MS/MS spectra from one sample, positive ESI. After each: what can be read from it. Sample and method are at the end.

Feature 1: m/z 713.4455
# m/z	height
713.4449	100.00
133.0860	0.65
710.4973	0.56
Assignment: C36H66NaO12+; most likely C36H66O12 as [M+Na]+. No structure assigned. This ion alone may not settle the call. RT = 6.8 min

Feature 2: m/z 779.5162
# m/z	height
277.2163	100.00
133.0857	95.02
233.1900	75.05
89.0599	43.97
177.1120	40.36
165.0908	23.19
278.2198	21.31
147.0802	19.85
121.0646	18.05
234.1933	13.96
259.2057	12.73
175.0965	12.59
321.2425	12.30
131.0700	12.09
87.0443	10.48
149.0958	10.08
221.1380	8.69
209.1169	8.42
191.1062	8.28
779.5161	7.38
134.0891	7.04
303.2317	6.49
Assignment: Main product ions: 277.2163 C18H29O2+, 233.1900 C16H25O+, 133.0857 C6H13O3+. Ion formula probably C40H75O14+. RT = 6.6 min

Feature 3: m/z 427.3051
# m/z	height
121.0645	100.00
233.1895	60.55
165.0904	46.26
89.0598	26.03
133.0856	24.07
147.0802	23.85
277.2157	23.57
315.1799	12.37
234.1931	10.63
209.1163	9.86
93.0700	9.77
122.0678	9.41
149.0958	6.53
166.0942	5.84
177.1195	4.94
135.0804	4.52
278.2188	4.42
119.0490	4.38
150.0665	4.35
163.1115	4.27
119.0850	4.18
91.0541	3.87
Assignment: Main product ions: 233.1895 C16H25O+, 165.0904 C10H13O2+, 147.0802 C10H11O+, 121.0645 C8H9O+. Likely CC(C)(C)CC(C)(C)c1ccc(OCCOCCOCCOCCOCCO)cc1 (C24H42O6, [M+H]+). Likely class: Benzene and substituted derivatives. RT = 6.6 min.
Chance of each structure for C24H42O6 [M+H]+: 0.72 CC(C)(C)CC(C)(C)c1ccc(OCCOCCOCCOCCOCCO)cc1 | 0.03 CCCCCC(C)(C)c1ccc(OCCOCCOCCOCCOCCO)cc1 | 0.25 none of these

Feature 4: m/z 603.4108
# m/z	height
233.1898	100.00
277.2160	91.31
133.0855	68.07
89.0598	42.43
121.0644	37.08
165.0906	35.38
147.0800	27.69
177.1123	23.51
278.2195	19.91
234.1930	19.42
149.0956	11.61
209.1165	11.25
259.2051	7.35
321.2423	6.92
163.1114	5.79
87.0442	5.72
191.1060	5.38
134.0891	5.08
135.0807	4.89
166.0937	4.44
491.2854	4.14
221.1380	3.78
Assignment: Main product ions: 277.2160 C18H29O2+, 233.1898 C16H25O+, 165.0906 C10H13O2+, 133.0855 C6H13O3+, 121.0644 C8H9O+, 89.0598 C4H9O2+. Tentatively Igepal CA, CC(C)(C)CC(C)(C)c1ccc(OCCOCCOCCOCCOCCOCCOCCOCCOCCO)cc1 (C32H58O10, [M+H]+). Likely class: Benzene and substituted derivatives. RT = 6.6 min.
Chance of each structure for C32H58O10 [M+H]+: 0.54 Igepal CA, CC(C)(C)CC(C)(C)c1ccc(OCCOCCOCCOCCOCCOCCOCCOCCOCCO)cc1 | 0.46 none of these

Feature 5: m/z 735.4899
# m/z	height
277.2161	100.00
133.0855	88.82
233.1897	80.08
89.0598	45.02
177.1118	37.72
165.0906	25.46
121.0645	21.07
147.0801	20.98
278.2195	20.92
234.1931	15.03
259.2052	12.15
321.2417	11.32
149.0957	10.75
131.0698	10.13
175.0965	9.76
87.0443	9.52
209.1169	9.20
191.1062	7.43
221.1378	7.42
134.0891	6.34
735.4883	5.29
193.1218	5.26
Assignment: Assigned ions: 277.2161 C18H29O2+, 133.0855 C6H13O3+. [M+H]+ of C38H70O13; a weak lead is CCCCCCCCc1ccc(OCCOCCOCCOCCOCCOCCOCCOCCOCCOCCOCCOCCO)cc1 or something close to it. RT = 6.6 min.
Chance of each structure for C38H70O13 [M+H]+: 0.30 CC(C)(C)CC(C)(C)c1ccc(OCCOCCOCCOCCOCCOCCOCCOCCOCCOCCOCCOCCO)cc1 | 0.16 CCCCCCCCc1ccc(OCCOCCOCCOCCOCCOCCOCCOCCOCCOCCOCCOCCO)cc1 | 0.54 none of these

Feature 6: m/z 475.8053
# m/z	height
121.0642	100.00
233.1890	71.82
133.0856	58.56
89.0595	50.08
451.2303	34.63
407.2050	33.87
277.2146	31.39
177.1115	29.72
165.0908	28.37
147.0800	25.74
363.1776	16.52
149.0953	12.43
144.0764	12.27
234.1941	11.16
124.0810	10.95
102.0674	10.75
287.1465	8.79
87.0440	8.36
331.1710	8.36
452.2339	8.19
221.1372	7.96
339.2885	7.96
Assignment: Low-mass fragments fit 133.0856 C6H13O3+, 121.0642 C8H9O+, 89.0595 C4H9O2+. RT = 6.5 min

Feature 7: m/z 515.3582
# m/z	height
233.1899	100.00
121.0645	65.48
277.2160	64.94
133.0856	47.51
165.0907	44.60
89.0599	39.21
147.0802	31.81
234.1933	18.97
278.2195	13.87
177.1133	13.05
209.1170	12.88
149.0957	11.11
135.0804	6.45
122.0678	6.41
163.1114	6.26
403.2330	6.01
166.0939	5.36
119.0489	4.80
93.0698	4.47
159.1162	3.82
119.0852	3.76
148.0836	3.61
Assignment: Tentatively CC(C)(C)CC(C)(C)c1ccc(OCCOCCOCCOCCOCCOCCOCCO)cc1 (C28H50O8, [M+H]+). Likely class: Benzene and substituted derivatives. RT = 6.6 min.
Chance of each structure for C28H50O8 [M+H]+: 0.65 CC(C)(C)CC(C)(C)c1ccc(OCCOCCOCCOCCOCCOCCOCCO)cc1 | 0.03 CCCCCCCCc1ccc(OCCOCCOCCOCCOCCOCCOCCO)cc1 | 0.32 none of these

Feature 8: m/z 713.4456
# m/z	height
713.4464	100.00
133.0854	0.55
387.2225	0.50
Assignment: C36H66NaO12+; most likely C36H66O12 as [M+Na]+. No structure assigned. This ion alone may not settle the call. RT = 6.6 min

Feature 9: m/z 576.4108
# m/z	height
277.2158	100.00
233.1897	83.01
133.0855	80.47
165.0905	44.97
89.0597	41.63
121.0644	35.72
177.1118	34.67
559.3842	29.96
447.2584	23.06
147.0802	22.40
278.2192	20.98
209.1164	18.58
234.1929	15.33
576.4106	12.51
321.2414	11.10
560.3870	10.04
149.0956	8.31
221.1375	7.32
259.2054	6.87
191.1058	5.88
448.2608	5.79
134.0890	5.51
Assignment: Main product ions: 277.2158 C18H29O2+, 233.1897 C16H25O+, 165.0905 C10H13O2+, 133.0855 C6H13O3+. Tentatively Anapoe-X-114, CC(C)(C)CC(C)(C)c1ccc(OCCOCCOCCOCCOCCOCCOCCOCCO)cc1 (C30H54O9, [M+NH4]+). Likely class: Benzene and substituted derivatives. RT = 6.7 min.
Chance of each structure for C30H54O9 [M+NH4]+: 0.59 Anapoe-X-114, CC(C)(C)CC(C)(C)c1ccc(OCCOCCOCCOCCOCCOCCOCCOCCO)cc1 | 0.41 none of these

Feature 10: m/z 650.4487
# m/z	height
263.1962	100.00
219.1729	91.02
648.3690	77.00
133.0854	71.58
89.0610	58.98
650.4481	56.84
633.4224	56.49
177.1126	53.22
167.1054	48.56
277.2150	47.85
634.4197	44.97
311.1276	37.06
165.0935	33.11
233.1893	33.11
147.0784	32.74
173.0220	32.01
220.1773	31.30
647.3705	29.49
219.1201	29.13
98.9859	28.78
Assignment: Ion formula probably C33H64NO11+. A better scan would help confirm this. RT = 6.5 min

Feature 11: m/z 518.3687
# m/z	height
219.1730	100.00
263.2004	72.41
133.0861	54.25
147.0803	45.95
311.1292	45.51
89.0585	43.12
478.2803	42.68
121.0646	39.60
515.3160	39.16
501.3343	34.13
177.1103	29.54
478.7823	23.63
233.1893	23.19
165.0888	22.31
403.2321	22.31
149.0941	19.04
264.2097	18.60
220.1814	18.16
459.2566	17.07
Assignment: Ion formula probably C27H52NO8+. A better scan would help confirm this. RT = 6.5 min.
Chance of each structure for C27H48O8 [M+NH4]+: 0.15 CC(C)(C)C(C)(C)c1ccc(OCCOCCOCCOCCOCCOCCOCCO)cc1 | 0.03 CCCCCCCOCCOCCOCCOCCOCCOCCOCCOc1ccccc1 | 0.82 none of these

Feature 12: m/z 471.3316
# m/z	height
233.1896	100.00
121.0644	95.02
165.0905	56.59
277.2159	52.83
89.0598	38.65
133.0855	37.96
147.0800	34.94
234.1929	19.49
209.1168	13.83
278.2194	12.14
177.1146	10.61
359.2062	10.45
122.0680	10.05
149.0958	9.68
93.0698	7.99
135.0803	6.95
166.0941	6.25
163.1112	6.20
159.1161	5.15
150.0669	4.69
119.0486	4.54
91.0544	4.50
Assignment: Assigned ions: 233.1896 C16H25O+, 121.0644 C8H9O+. Tentatively CC(C)(C)CC(C)(C)c1ccc(OCCOCCOCCOCCOCCOCCO)cc1 (C26H46O7, [M+H]+). RT = 6.6 min.
Chance of each structure for C26H46O7 [M+H]+: 0.64 CC(C)(C)CC(C)(C)c1ccc(OCCOCCOCCOCCOCCOCCO)cc1 | 0.36 none of these

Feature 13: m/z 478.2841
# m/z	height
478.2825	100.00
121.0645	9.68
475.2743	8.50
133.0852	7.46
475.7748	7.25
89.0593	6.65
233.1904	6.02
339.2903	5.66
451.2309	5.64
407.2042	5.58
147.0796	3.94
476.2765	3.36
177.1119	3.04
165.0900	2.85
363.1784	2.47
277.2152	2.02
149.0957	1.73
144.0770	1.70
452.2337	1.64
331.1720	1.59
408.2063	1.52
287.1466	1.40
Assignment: Low-mass fragments fit 149.0957 C10H13O+, 121.0645 C8H9O+, 89.0593 C4H9O2+. RT = 6.5 min

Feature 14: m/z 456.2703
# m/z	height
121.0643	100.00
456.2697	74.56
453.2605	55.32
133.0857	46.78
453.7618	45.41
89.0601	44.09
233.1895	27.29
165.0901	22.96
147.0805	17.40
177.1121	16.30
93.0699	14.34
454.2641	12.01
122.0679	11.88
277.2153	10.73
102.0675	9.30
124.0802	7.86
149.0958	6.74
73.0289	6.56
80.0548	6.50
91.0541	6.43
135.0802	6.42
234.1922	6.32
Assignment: Low-mass fragments fit 133.0857 C6H13O3+, 121.0643 C8H9O+, 89.0601 C4H9O2+. RT = 6.6 min

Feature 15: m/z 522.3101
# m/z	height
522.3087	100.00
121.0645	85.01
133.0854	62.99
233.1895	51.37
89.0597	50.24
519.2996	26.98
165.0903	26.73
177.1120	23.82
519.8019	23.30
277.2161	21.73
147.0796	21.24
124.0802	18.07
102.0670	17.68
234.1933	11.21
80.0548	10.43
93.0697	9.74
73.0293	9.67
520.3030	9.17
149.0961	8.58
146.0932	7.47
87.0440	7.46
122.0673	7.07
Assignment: Low-mass fragments fit 133.0854 C6H13O3+, 121.0645 C8H9O+, 89.0597 C4H9O2+. RT = 6.6 min

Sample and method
Organism: Homo sapiens
Instrument: maXis
Preparation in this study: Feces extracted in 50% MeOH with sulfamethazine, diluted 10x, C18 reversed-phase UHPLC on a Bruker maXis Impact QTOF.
Treatment: with buffer
Extract: 50% methanol
Material: feces
Method: C18 RP-UHPLC, Bruker maXis Impact
Clinical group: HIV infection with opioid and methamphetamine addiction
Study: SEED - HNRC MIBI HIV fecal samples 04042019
